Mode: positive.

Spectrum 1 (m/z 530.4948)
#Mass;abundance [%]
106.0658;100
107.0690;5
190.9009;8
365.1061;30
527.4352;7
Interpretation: Tentatively the lipid Cer 35:3;O2 (C35H65NO3, [M+H-H2O]+). A better scan would help confirm this. Retention time: 10.9 min.
Fragment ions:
  106.0658: C7H8N+

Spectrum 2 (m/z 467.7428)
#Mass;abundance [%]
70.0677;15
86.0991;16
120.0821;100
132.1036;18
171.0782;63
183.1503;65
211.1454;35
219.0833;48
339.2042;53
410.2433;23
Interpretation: Unassigned. Retention time: 4.8 min.

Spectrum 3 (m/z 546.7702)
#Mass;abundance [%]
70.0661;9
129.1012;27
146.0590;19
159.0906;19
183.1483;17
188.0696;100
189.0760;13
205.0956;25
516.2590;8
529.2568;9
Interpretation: No annotation. Retention time: 4.1 min.

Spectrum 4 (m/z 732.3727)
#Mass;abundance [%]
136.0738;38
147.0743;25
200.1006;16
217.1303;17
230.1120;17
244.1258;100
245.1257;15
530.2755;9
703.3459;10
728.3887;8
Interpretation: Unassigned. Retention time: 4.3 min.

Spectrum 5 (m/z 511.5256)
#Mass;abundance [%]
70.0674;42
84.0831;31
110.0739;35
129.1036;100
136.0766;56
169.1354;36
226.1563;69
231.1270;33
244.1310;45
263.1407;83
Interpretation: By mass alone: 136.0766 C8H10NO+. Often a marker: 136.0766 (tyrosine immonium); isomers are possible. Retention time: 3.9 min.

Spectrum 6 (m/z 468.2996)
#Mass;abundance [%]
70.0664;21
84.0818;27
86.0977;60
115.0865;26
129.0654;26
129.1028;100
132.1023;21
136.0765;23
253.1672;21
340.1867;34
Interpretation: By mass alone: 136.0765 C8H10NO+, 132.1023 C6H14NO2+, 129.1028 C6H13N2O+, 129.0654 C5H9N2O2+, 115.0865 C5H11N2O+. Often a marker: 136.0765 (tyrosine immonium); isomers are possible. Retention time: 4.0 min.

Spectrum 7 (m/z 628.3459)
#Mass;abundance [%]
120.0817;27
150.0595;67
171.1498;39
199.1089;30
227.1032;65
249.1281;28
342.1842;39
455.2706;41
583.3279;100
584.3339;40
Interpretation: By mass alone: 171.1498 C9H19N2O+. Retention time: 4.7 min.

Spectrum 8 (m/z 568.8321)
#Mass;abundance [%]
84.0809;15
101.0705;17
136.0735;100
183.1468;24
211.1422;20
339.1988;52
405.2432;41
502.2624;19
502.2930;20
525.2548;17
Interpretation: By mass alone: 101.0705 C4H9N2O+, 84.0809 C5H10N+. Retention time: 4.4 min.

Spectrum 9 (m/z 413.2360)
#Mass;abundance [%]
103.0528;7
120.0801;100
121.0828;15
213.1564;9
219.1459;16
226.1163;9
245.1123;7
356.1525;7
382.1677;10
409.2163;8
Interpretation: Not annotated. Retention time: 4.2 min.

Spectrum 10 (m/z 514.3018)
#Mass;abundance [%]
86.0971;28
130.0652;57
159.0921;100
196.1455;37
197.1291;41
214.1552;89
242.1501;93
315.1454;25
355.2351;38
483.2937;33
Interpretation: By mass alone: 159.0921 C10H11N2+, 130.0652 C9H8N+, 86.0971 C5H12N+. Often a marker: 159.0921 (tryptophan immonium), 130.0652 (indole methylene), 86.0971 (leucine or isoleucine immonium); isomers are possible. Retention time: 4.6 min.

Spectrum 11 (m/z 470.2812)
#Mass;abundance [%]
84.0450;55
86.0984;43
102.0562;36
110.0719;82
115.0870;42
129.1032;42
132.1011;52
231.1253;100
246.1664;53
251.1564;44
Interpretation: By mass alone: 115.0870 C5H11N2O+, 84.0450 C4H6NO+. Often a marker: 84.0450 (glutamate or glutamine fragment); isomers are possible. Retention time: 3.6 min.

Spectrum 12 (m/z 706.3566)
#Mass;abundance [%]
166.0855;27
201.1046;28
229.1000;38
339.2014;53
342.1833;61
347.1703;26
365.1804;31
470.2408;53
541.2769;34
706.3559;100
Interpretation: Unknown. Retention time: 4.1 min.

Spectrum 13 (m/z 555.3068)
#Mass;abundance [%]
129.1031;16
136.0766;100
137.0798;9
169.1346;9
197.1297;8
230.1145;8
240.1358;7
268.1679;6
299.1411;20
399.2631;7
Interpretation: By mass alone: 169.1346 C9H17N2O+, 136.0766 C8H10NO+, 129.1031 C6H13N2O+. Often a marker: 136.0766 (tyrosine immonium); isomers are possible. Retention time: 3.5 min.

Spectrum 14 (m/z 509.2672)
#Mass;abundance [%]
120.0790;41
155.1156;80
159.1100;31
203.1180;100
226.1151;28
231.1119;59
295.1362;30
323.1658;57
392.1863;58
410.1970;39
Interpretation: No annotation. Retention time: 4.4 min.

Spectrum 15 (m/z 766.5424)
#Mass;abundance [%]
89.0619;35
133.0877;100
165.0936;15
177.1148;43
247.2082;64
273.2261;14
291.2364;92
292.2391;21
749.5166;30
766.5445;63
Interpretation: Neutral losses: NH3 to 749.5166. Retention time: 7.6 min.

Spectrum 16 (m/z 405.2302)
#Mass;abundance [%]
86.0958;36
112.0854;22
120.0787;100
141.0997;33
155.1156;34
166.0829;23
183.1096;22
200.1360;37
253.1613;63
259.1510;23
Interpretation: No annotation. Retention time: 4.5 min.

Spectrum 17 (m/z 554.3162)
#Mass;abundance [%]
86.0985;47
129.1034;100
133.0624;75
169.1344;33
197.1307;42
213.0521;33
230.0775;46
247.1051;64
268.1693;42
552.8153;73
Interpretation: Composition C25H48NO12+; not identified further. A better scan would help confirm this. Retention time: 3.6 min.

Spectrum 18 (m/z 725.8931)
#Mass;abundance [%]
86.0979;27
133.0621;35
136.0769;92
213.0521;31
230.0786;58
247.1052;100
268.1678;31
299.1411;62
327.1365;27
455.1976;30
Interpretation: Not annotated. Retention time: 3.6 min.

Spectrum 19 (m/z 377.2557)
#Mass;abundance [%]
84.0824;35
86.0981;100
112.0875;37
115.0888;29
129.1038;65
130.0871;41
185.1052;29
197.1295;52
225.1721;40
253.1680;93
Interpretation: By mass alone: 130.0871 C6H12NO2+. Retention time: 3.9 min.

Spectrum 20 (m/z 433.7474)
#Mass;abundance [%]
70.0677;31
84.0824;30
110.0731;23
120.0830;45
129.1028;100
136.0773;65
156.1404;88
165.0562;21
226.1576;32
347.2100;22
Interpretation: By mass alone: 129.1028 C6H13N2O+. Retention time: 3.9 min.

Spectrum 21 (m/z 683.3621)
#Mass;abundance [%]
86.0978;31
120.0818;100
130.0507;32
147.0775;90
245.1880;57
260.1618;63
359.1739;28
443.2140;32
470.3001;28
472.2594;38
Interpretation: By mass alone: 130.0507 C5H8NO3+. Retention time: 4.7 min.

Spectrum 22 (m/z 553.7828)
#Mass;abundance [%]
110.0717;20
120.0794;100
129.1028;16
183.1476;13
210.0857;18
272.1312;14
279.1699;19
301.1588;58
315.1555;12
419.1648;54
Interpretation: By mass alone: 129.1028 C6H13N2O+, 110.0717 C5H8N3+. Often a marker: 110.0717 (histidine immonium); isomers are possible. Retention time: 4.1 min.

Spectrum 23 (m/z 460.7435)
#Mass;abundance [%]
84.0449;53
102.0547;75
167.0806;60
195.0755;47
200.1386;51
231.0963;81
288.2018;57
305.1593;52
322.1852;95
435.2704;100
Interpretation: By mass alone: 102.0547 C4H8NO2+, 84.0449 C4H6NO+. Often a marker: 84.0449 (glutamate or glutamine fragment); isomers are possible. Retention time: 4.1 min.

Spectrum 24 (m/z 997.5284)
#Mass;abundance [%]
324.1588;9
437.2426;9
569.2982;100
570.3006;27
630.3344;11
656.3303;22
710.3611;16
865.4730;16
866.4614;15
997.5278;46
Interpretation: Tentative composition C52H74N6NaO12+. Another ion of the same compound would help confirm this. Retention time: 3.6 min.

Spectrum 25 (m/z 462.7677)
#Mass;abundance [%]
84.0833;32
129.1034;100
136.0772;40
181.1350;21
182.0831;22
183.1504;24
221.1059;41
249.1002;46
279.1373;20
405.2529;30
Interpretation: No confident match or formula. Retention time: 3.7 min.

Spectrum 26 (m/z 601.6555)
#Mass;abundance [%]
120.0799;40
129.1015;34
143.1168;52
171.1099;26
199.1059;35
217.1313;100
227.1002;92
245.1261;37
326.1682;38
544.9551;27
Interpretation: Unassigned. Retention time: 4.2 min.

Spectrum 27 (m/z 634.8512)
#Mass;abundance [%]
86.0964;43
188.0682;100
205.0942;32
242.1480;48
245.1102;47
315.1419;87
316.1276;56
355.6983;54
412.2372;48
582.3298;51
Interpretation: By mass alone: 86.0964 C5H12N+. Often a marker: 86.0964 (leucine or isoleucine immonium); isomers are possible. Retention time: 4.3 min.

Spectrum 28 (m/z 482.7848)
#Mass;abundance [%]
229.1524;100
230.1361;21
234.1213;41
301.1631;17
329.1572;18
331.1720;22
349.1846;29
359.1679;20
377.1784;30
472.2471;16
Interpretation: Unknown. Retention time: 4.6 min.

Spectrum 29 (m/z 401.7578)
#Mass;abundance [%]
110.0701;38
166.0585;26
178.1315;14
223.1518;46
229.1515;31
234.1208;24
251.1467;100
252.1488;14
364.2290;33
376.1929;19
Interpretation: No confident match or formula. Retention time: 4.6 min.

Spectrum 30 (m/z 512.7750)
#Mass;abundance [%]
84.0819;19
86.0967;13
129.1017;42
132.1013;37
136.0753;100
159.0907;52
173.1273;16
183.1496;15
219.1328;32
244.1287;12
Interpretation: By mass alone: 86.0967 C5H12N+. Retention time: 4.1 min.

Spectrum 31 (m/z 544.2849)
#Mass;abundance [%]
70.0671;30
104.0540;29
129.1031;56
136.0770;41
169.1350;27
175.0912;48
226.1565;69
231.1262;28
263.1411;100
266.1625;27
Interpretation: By mass alone: 129.1031 C6H13N2O+. Retention time: 3.9 min.

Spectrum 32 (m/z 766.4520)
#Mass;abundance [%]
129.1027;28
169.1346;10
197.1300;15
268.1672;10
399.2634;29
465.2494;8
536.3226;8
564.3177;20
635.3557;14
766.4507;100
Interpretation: By mass alone: 169.1346 C9H17N2O+, 129.1027 C6H13N2O+. Retention time: 3.5 min.

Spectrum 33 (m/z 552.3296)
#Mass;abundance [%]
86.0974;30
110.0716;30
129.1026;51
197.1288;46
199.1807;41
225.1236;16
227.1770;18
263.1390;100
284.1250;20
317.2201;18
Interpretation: By mass alone: 129.1026 C6H13N2O+, 110.0716 C5H8N3+. Often a marker: 110.0716 (histidine immonium); isomers are possible. Retention time: 4.0 min.

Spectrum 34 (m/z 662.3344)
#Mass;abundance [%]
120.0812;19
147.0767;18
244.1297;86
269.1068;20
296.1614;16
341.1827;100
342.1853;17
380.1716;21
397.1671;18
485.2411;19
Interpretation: By mass alone: 147.0767 C5H11N2O3+, 120.0812 C8H10N+. Often a marker: 120.0812 (phenylalanine immonium); isomers are possible. Retention time: 4.0 min.

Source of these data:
Source given for the study: food metagenome
Acquired on: maXis
Extract: ethanol-water (19:1)
Setting: solid material, frozen
Method: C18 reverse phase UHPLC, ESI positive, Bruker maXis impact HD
Material: Sour_cream
Project: GFOP - Food - Beverage - Data set 1
